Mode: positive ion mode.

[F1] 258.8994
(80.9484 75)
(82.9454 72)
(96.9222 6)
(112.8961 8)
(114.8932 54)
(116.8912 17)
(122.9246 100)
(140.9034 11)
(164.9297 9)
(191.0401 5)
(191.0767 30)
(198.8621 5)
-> Likely inorganic or metal-containing ion. RT 0.8 min.

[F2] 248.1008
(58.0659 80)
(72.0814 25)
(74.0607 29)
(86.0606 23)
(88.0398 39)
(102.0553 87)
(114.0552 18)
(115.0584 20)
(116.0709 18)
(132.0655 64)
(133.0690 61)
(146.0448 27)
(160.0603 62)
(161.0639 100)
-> Low-mass fragments fit 132.0655 C5H10NO3+, 116.0709 C5H10NO2+, 114.0552 C5H8NO2+, 102.0553 C4H8NO2+, 88.0398 C3H6NO2+, 86.0606 C4H8NO+, 74.0607 C3H8NO+, 72.0814 C4H10N+. No formula scored well. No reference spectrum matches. RT 1.0 min.

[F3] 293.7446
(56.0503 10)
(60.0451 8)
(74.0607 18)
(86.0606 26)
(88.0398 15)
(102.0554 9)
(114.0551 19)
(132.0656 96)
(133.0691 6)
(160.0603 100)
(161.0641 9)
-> Low-mass fragments fit 88.0398 C3H6NO2+, 86.0606 C4H8NO+, 74.0607 C3H8NO+. No formula scored well. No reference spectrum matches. RT 1.0 min.

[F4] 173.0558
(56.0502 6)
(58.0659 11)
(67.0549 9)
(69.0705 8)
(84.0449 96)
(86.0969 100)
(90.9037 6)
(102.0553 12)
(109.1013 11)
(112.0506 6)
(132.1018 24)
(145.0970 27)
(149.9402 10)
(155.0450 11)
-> Ion C6H9N2O4+, likely [M+H]+ of C6H8N2O4; structure open. Much of the strong signal is not assigned to this ion. RT 1.6 min.

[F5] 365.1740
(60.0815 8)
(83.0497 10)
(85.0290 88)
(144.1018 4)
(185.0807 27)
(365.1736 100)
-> Ion C15H29N2O6S+, likely [M+H]+ of C15H28N2O6S; structure open. RT 1.9 min.
Candidates for C15H28N2O6S [M+H]+, with the chance of each: CC(SCC(N)C(=O)O)C(C)C(=O)OC(CC(=O)[O-])C[N+](C)(C)C (in silico) 0.12; none of these 0.88
Peak formulas, by exact mass: 60.0815: C3H10N+; 83.0497: C5H7O+; 85.0290: C4H5O2+; 144.1018: C7H14NO2+; 185.0807: C9H13O4+ (C6H16N2O2S lost); 365.1736: C15H29N2O6S+ precursor

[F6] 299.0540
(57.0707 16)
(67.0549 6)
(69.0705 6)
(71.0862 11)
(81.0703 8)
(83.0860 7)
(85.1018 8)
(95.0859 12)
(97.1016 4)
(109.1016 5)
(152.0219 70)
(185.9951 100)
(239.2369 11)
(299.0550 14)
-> Formula candidates: C8H15N2O8S+ 0.56; C11H12ClN4O4+ 0.19. Assuming C8H15N2O8S+: fragments: 109.1016 C8H13+, 97.1016 C7H13+, 95.0859 C7H11+, 85.1018 C6H13+, 83.0860 C6H11+, 81.0703 C6H9+, 71.0862 C5H11+, 69.0705 C5H9+, 67.0549 C5H7+, 57.0707 C4H9+. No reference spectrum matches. RT 2.1 min.

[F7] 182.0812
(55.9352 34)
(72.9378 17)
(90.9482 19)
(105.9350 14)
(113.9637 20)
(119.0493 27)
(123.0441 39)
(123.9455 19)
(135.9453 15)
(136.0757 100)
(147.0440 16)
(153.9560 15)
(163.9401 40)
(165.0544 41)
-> Likely Tyrosine, NC(Cc1ccc(O)cc1)C(=O)O (C9H11NO3, [M+H]+). RT 2.3 min.
Candidates for C9H11NO3 [M+H]+, with the chance of each: Tyrosine, NC(Cc1ccc(O)cc1)C(=O)O 0.75; none of these 0.25
Peak formulas, by exact mass: 119.0493: C8H7O+ (CH5NO2 lost); 123.0441: C7H7O2+ (C2H5NO lost); 136.0757: C8H10NO+ tyrosine immonium; 147.0440: C9H7O2+ (H2O + NH3 lost); 165.0544: C9H9O3+ (NH3 lost)

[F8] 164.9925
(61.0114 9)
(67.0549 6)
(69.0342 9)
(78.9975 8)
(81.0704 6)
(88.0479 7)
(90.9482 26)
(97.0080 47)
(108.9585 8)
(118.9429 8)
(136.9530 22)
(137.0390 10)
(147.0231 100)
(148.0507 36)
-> No formula scored well. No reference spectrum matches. RT 2.6 min.

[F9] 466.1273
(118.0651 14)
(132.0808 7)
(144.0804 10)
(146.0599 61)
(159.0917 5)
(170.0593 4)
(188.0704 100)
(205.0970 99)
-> Low-mass fragments fit 159.0917 C10H11N2+, 132.0808 C9H10N+, 118.0651 C8H8N+. No formula scored well. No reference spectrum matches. RT 4.9 min.

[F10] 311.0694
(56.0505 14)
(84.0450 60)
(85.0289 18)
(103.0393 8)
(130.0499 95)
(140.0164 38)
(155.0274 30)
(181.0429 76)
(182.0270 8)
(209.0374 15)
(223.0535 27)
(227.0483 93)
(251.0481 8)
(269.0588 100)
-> Tentative composition C13H15N2O5S+. This ion alone may not settle the call. RT 5.0 min.
Peak formulas, by exact mass: 56.0505: C3H6N+; 84.0450: C4H6NO+; 85.0289: C4H5O2+; 103.0393: C4H7O3+; 130.0499: C5H8NO3+ (C8H7NO2S lost); 140.0164: C6H6NOS+ (C7H9NO4 lost); 155.0274: C6H7N2OS+ (C7H8O4 lost); 181.0429: C8H9N2OS+ (C5H6O4 lost); 182.0270: C8H8NO2S+ (C5H7NO3 lost); 223.0535: C10H11N2O2S+ (C3H4O3 lost); 227.0483: C9H11N2O3S+ (C4H4O2 lost)

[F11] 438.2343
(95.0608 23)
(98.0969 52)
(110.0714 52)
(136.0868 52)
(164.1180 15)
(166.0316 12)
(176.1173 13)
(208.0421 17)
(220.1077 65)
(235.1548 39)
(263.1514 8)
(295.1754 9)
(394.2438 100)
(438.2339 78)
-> Low-mass fragments fit 110.0714 C5H8N3+, 98.0969 C6H12N+, 95.0608 C5H7N2+. No formula scored well. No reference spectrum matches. RT 5.1 min.

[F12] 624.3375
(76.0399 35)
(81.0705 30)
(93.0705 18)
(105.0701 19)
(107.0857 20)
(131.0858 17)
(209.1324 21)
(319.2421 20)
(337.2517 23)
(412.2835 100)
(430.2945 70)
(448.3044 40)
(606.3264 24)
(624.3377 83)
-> [M+H-H2O]+ of C32H51NO12; a weak lead is CC(CCC(=O)NCC(=O)O)C1CCC2C3C(O)CC4CC(OC5OC(C(=O)O)C(O)C(O)C5O)CCC4(C)C3CC(O)C12C or something close to it. Likely class: Steroids and steroid derivatives. RT 5.7 min.
Candidates for C32H51NO12 [M+H-H2O]+, with the chance of each: CC(CCC(=O)NCC(=O)O)C1CCC2C3C(O)CC4CC(OC5OC(C(=O)O)C(O)C(O)C5O)CCC4(C)C3CC(O)C12C 0.12; CC(CCC(=O)NCC(=O)O)C1CCC2C3C(O)CC4CC(O)CCC4(C)C3CC(OC3OC(C(=O)O)C(O)C(O)C3O)C12C (in silico) 0.06; CC(CCC(=O)NCC(=O)O)C1CCC2C3CCC4CC(OC5OC(C(=O)O)C(O)C(O)C5O)CC(O)C4(C)C3CC(O)C12C 0.05; none of these 0.77
Peak formulas, by exact mass: 76.0399: C2H6NO2+; 81.0705: C6H9+; 93.0705: C7H9+; 105.0701: C8H9+; 107.0857: C8H11+; 131.0858: C10H11+; 209.1324: C16H17+; 319.2421: C24H31+; 412.2835: C23H40O6+•; 624.3377: C32H50NO11+ precursor

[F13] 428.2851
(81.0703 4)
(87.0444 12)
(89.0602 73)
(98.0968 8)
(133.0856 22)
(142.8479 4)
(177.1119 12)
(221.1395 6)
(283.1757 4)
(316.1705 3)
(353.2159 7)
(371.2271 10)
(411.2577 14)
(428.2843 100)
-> Ion C19H42NO9+, likely [M+NH4]+ of C19H38O9; structure open. RT 5.8 min.
Peak formulas, by exact mass: 81.0703: C6H9+; 87.0444: C4H7O2+; 89.0602: C4H9O2+; 133.0856: C6H13O3+; 177.1119: C8H17O4+; 221.1395: C10H21O5+; 283.1757: C12H27O7+ (C7H15NO2 lost); 428.2843: C19H42NO9+ precursor

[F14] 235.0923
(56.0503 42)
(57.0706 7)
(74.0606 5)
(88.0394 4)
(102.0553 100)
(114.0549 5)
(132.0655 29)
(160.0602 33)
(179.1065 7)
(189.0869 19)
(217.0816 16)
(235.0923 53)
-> Likely Ethylenediaminetriacetic acid, O=C(O)CNCCN(CC(=O)O)CC(=O)O (C8H14N2O6, [M+H]+). Likely class: Carboxylic acids and derivatives. RT 5.8 min.
Candidates for C8H14N2O6 [M+H]+, with the chance of each: Ethylenediaminetriacetic acid, O=C(O)CNCCN(CC(=O)O)CC(=O)O 0.70; none of these 0.30
Peak formulas, by exact mass: 56.0503: C3H6N+ (C5H9NO6 lost); 57.0706: C4H9+ (C4H6N2O6 lost); 74.0606: C3H8NO+ (C5H7NO5 lost); 88.0394: C3H6NO2+ (C5H9NO4 lost); 102.0553: C4H8NO2+ (piece *CCNCC(=O)O); 114.0549: C5H8NO2+ (C3H7NO4 lost); 132.0655: C5H10NO3+ (C3H5NO3 lost); 160.0602: C6H10NO4+ (piece *CCN(CC(=O)O)CC(=O)O); 189.0869: C7H13N2O4+ (CH2O2 lost); 235.0923: C8H15N2O6+ precursor

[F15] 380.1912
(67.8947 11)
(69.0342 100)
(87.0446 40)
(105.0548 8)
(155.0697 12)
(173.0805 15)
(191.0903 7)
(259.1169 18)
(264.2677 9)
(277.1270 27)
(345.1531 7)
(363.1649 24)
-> Likely CC(O)CC(=O)OC(C)CC(=O)OC(C)CC(=O)OC(C)CC(=O)O (C16H26O9, [M+NH4]+). Likely class: Carboxylic acids and derivatives. This ion alone may not settle the call. RT 6.0 min.
Peak formulas, by exact mass: 69.0342: C4H5O+; 87.0446: C4H7O2+; 105.0548: C4H9O3+; 173.0805: C8H13O4+

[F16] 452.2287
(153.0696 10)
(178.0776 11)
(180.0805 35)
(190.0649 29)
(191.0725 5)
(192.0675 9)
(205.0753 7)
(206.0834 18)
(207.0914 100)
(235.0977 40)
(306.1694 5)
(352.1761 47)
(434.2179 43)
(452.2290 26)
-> Likely Valeryl-4-hydroxyvalsartan, CC(O)CCC(=O)N(Cc1ccc(-c2ccccc2-c2nn[nH]n2)cc1)C(C(=O)O)C(C)C (C24H29N5O4, [M+H]+). Likely class: Carboxylic acids and derivatives. RT 6.2 min.
Candidates for C24H29N5O4 [M+H]+, with the chance of each: Valeryl-4-hydroxyvalsartan, CC(O)CCC(=O)N(Cc1ccc(-c2ccccc2-c2nn[nH]n2)cc1)C(C(=O)O)C(C)C 0.89; none of these 0.11
Peak formulas, by exact mass: 153.0696: C12H9+; 178.0776: C14H10+•; 180.0805: C13H10N+; 190.0649: C14H8N+; 207.0914: C14H11N2+; 452.2290: C24H30N5O4+ precursor

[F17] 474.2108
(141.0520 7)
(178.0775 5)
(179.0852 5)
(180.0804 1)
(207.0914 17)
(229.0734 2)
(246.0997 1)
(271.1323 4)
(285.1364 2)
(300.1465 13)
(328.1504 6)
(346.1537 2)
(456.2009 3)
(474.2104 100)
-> Likely Valeryl-4-hydroxyvalsartan, CC(O)CCC(=O)N(Cc1ccc(-c2ccccc2-c2nn[nH]n2)cc1)C(C(=O)O)C(C)C (C24H29N5O4, [M+Na]+). Likely class: Carboxylic acids and derivatives. RT 6.3 min.
Candidates for C24H29N5O4 [M+Na]+, with the chance of each: Valeryl-4-hydroxyvalsartan, CC(O)CCC(=O)N(Cc1ccc(-c2ccccc2-c2nn[nH]n2)cc1)C(C(=O)O)C(C)C 0.71; none of these 0.29
Peak formulas, by exact mass: 141.0520: C5H10NaO3+; 178.0775: C14H10+•; 179.0852: C14H11+; 207.0914: C14H11N2+; 246.0997: C11H12N5O2+; 271.1323: C15H17N3O2+•; 300.1465: C15H18N5O2+ (C9H11NaO2 lost); 346.1537: C19H21N3NaO2+ (C5H8N2O2 lost); 456.2009: C24H27N5NaO3+ (H2O lost); 474.2104: C24H29N5NaO4+ precursor

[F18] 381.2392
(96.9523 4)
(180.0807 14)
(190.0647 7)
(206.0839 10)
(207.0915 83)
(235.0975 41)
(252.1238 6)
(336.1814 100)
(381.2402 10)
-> Composition C23H34NaO3+; not identified further. This ion alone may not settle the call. Much of the strong signal is not assigned to this ion. RT 6.8 min.

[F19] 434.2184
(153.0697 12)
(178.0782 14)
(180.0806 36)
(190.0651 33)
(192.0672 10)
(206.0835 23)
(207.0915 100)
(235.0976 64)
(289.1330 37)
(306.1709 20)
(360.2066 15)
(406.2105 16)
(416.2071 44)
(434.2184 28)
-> Composition C24H28N5O3+; not identified further. RT 7.8 min.
Candidates, with the chance of each: Valeryl-4-hydroxyvalsartan, CC(O)CCC(=O)N(Cc1ccc(-c2ccccc2-c2nn[nH]n2)cc1)C(C(=O)O)C(C)C as [M+H-H2O]+ 0.30; C=CCCC(=O)N(Cc1ccc(-c2ccccc2-c2nn[nH]n2)cc1)C(C(=O)O)C(C)C as [M+H]+ 0.27; none of these 0.43
Peak formulas, by exact mass: 153.0697: C12H9+; 178.0782: C14H10+•; 180.0806: C13H10N+; 190.0651: C14H8N+; 206.0835: C14H10N2+•; 207.0915: C14H11N2+; 235.0976: C14H11N4+ (C10H17NO3 lost); 289.1330: C17H15N5+•; 434.2184: C24H28N5O3+ precursor

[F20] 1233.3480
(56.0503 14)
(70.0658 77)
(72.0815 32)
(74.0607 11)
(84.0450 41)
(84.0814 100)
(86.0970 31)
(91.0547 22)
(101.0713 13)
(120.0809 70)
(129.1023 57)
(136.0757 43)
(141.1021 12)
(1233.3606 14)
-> Low-mass fragments fit 136.0757 C8H10NO+, 129.1023 C6H13N2O+, 120.0809 C8H10N+, 101.0713 C4H9N2O+, 91.0547 C7H7+, 86.0970 C5H12N+, 84.0814 C5H10N+, 84.0450 C4H6NO+, 74.0607 C3H8NO+, 72.0815 C4H10N+, 70.0658 C4H8N+. No formula scored well. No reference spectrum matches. RT 8.0 min.

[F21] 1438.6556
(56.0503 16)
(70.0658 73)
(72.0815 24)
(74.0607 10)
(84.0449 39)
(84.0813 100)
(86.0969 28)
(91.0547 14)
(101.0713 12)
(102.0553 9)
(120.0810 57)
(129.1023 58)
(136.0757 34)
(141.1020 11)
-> Low-mass fragments fit 136.0757 C8H10NO+, 129.1023 C6H13N2O+, 120.0810 C8H10N+, 102.0553 C4H8NO2+, 101.0713 C4H9N2O+, 91.0547 C7H7+, 86.0969 C5H12N+, 84.0813 C5H10N+, 84.0449 C4H6NO+, 74.0607 C3H8NO+, 72.0815 C4H10N+, 70.0658 C4H8N+. No formula scored well. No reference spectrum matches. RT 8.1 min.

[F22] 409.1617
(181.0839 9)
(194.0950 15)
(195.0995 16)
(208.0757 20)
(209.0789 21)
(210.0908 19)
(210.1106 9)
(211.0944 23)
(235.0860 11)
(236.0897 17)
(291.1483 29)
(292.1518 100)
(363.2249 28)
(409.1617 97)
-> Composition C22H26NaO6+; not identified further. This ion alone may not settle the call. RT 8.1 min.

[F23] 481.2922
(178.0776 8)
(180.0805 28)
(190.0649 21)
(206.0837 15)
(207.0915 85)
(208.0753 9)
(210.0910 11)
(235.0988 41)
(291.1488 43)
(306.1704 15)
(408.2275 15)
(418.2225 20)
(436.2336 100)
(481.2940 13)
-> Ion C26H37N6O3+, likely [M+NH4]+ of C26H33N5O3; structure open. RT 8.2 min.
Candidates for C26H33N5O3 [M+NH4]+, with the chance of each: CCCCC(=O)N(Cc1ccc(-c2ccccc2-c2nn[nH]n2)cc1)C(C(=O)OCC)C(C)C 0.48; CCCCC(=O)N(Cc1ccc(-c2ccccc2-c2nn[nH]n2)cc1)C(CCC)C(=O)OCC 0.03; none of these 0.49
Peak formulas, by exact mass: 180.0805: C13H10N+; 190.0649: C14H8N+; 206.0837: C14H10N2+•; 207.0915: C14H11N2+; 235.0988: C14H11N4+; 291.1488: C17H17N5+•; 306.1704: C15H22N4O3+•; 408.2275: C22H28N6O2+•; 481.2940: C26H37N6O3+ precursor

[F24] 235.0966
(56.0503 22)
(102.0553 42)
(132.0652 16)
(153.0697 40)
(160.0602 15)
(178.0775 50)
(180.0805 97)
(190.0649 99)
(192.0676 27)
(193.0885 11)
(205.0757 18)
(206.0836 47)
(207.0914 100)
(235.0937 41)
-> Ion C14H11N4+, likely [M+H]+ of C14H10N4; structure open. RT 8.2 min.

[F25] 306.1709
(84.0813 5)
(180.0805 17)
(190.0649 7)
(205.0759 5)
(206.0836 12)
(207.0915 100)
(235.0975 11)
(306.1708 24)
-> Ion C18H20N5+, likely [M+H]+ of C18H19N5; structure open. Likely class: Benzene and substituted derivatives. RT 8.2 min.
Peak formulas, by exact mass: 84.0813: C5H10N+; 180.0805: C13H10N+ (C5H10N4 lost); 190.0649: C14H8N+ (C4H12N4 lost); 205.0759: C14H9N2+ (C4H11N3 lost); 206.0836: C14H10N2+•; 207.0915: C14H11N2+ (C4H9N3 lost); 306.1708: C18H20N5+ precursor

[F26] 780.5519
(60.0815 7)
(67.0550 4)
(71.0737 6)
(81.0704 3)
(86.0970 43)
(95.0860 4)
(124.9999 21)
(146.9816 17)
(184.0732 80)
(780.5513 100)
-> Tentative composition C42H80NNaO8P+. Likely class: Glycerophospholipids. This ion alone may not settle the call. RT 8.3 min.
Peak formulas, by exact mass: 60.0815: C3H10N+; 67.0550: C5H7+; 81.0704: C6H9+; 86.0970: C5H12N+; 95.0860: C7H11+; 146.9816: C2H5NaO4P+; 780.5513: C42H80NNaO8P+ precursor

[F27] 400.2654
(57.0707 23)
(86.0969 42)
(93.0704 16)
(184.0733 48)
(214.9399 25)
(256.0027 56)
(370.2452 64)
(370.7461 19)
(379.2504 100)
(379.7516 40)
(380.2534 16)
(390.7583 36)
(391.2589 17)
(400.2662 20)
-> Low-mass fragments fit 93.0704 C7H9+, 86.0969 C5H12N+. No formula scored well. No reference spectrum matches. RT 8.6 min.

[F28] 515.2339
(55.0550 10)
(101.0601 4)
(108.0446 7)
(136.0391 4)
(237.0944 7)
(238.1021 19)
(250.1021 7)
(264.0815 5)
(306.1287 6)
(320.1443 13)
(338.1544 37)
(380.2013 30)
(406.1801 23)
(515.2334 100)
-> Ion C31H32FN2O4+, likely [M+H]+ of C31H31FN2O4; structure open. RT 10.7 min.
Candidates for C31H31FN2O4 [M+H]+, with the chance of each: CC(C)c1c(C(=O)Nc2ccc(O)cc2)c(-c2ccccc2)c(-c2ccc(F)cc2)n1CCCCC(=O)O (in silico) 0.16; none of these 0.84
Peak formulas, by exact mass: 55.0550: C4H7+; 101.0601: C5H9O2+; 108.0446: C6H6NO+; 136.0391: C7H6NO2+; 306.1287: C23H16N+; 320.1443: C24H18N+ (C7H14FNO4 lost); 338.1544: C24H20NO+ (C7H12FNO3 lost); 380.2013: C27H26NO+ (C4H6FNO3 lost); 406.1801: C28H24NO2+ (C3H8FNO2 lost); 515.2334: C31H32FN2O4+ precursor

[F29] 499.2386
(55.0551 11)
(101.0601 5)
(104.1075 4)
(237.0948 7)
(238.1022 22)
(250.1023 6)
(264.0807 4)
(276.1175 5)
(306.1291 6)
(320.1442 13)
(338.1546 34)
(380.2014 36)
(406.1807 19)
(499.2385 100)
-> Likely CC(C)c1c(C(=O)Nc2ccccc2)c(-c2ccccc2)c(-c2ccc(F)cc2)n1CCCCC(=O)O (C31H31FN2O3, [M+H]+). Likely class: Pyrroles. RT 11.1 min.
Candidates for C31H31FN2O3 [M+H]+, with the chance of each: CC(C)c1c(C(=O)Nc2ccccc2)c(-c2ccccc2)c(-c2ccc(F)cc2)n1CCCCC(=O)O 0.75; none of these 0.25
Peak formulas, by exact mass: 55.0551: C4H7+; 101.0601: C5H9O2+ (piece *CCCCC(=O)O); 104.1075: C5H14NO+; 237.0948: C16H12FN+•; 320.1442: C24H18N+ (C7H14FNO3 lost); 338.1546: C24H20NO+ (C7H12FNO2 lost); 380.2014: C27H26NO+ (C4H6FNO2 lost); 406.1807: C28H24NO2+ (C3H8FNO lost); 499.2385: C31H32FN2O3+ precursor

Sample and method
Species: Homo sapiens
Study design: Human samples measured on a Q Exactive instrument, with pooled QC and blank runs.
Method: Q Exactive
Title: data grenoble-08-06-2020-blabla
Tags: chu
